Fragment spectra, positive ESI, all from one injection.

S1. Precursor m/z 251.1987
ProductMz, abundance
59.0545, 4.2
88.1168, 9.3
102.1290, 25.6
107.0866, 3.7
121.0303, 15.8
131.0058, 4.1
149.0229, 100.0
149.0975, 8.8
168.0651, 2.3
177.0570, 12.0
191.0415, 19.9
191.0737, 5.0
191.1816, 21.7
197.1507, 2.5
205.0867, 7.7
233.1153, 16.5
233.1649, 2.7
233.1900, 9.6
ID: Best ion formula, uncertain: C16H27O2+. A better scan would help confirm this. tR 1.2 min.

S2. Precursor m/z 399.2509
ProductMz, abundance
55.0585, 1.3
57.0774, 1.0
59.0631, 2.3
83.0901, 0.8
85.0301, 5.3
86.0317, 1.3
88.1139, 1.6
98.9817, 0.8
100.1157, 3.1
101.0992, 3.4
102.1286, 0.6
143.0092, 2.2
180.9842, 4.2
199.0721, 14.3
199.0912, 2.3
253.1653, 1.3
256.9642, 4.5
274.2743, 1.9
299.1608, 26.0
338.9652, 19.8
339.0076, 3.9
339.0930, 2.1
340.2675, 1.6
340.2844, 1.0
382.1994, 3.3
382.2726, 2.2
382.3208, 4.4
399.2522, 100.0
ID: [M+H]+ of C18H39O7P; probably Tri(butoxyethyl)phosphate, CCCCOCCOP(=O)(OCCOCCCC)OCCOCCCC or a near isomer. tR 1.2 min.

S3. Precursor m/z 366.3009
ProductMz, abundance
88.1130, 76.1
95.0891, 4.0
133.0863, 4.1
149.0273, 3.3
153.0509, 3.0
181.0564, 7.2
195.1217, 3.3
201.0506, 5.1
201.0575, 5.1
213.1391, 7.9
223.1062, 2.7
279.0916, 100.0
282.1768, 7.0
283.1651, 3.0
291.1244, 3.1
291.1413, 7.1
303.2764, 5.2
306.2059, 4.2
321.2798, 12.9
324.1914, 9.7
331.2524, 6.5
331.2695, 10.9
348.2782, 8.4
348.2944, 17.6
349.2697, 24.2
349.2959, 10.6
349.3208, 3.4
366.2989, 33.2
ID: Best ion formula, uncertain: C22H40NO3+. tR 1.3 min.

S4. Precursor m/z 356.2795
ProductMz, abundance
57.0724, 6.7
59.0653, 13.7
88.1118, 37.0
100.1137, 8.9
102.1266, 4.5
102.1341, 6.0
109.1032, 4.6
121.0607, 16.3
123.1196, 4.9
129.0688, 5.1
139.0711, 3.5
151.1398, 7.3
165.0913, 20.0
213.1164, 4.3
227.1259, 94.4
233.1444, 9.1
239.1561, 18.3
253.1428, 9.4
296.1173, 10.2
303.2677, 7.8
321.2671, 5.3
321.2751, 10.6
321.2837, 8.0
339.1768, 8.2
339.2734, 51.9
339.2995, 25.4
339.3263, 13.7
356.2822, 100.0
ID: Best ion formula, uncertain: C20H38NO4+. tR 1.2 min.

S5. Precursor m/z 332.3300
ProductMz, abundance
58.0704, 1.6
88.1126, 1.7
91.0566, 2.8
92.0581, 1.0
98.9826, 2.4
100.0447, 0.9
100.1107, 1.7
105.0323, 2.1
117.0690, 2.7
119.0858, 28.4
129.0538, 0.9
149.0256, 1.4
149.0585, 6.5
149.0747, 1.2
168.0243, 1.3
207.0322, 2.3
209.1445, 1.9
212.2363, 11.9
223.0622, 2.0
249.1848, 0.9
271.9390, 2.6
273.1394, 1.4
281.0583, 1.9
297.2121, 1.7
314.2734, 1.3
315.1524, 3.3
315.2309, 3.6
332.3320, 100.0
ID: Tentatively dodecyl-[(4-ethylphenyl)methyl]-dimethylazanium, CCCCCCCCCCCC[N+](C)(C)Cc1ccc(CC)cc1 or a related isomer (C23H42N, [M]+). Confidence 0.57. tR 1.3 min.
Possible structures for C23H42N [M]+ (probability): dodecyl-[(4-ethylphenyl)methyl]-dimethylazanium, CCCCCCCCCCCC[N+](C)(C)Cc1ccc(CC)cc1 (0.57); other (0.43)
Peak formulas, by exact mass: 88.1126 = C5H14N+; 117.0690 = C9H9+; 119.0858 = C9H11+; 212.2363 = C14H30N+; 332.3320 = C23H42N+ (precursor)

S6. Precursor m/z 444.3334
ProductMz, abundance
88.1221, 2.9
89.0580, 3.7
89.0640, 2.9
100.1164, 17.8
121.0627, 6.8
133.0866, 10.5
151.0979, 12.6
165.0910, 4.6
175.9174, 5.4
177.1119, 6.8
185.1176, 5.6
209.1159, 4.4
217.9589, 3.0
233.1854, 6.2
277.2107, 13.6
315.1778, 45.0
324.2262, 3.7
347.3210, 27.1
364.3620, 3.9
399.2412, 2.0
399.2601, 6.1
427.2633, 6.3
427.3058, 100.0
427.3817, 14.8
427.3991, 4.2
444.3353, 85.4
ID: Best ion formula, uncertain: C24H46NO6+. A better scan would help confirm this. Confidence 0.65. tR 1.3 min.
Peak formulas, by exact mass: 165.0910 = C10H13O2+; 185.1176 = C10H17O3+; 209.1159 = C12H17O3+; 347.3210 = C23H41NO+•; 427.3058 = C24H43O6+; 444.3353 = C24H46NO6+ (precursor)

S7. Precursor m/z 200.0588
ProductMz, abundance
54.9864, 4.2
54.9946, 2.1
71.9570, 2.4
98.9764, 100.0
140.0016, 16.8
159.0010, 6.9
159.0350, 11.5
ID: Probably not a sample metabolite as such: calcium adduct ion, CaC7H14NO3+. Confidence 0.58. tR 1.2 min.

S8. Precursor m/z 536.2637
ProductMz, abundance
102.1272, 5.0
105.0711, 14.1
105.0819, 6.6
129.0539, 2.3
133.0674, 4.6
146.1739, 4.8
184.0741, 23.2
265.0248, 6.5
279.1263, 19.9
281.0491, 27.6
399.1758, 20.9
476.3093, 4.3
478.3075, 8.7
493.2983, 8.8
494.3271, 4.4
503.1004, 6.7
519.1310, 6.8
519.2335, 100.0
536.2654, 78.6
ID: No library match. Tentative formulas, best first: C23H42N3O9S+ (score 0.34, explains 64%); C24H43NO10P+ (score 0.12, explains 65%). By mass alone: 105.0711 C8H9+, 102.1272 C6H16N+. tR 1.2 min.

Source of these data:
Sample origin: Mus musculus
Enos background: +/+
Material: retina
Health: control
Genotype: db/m
Data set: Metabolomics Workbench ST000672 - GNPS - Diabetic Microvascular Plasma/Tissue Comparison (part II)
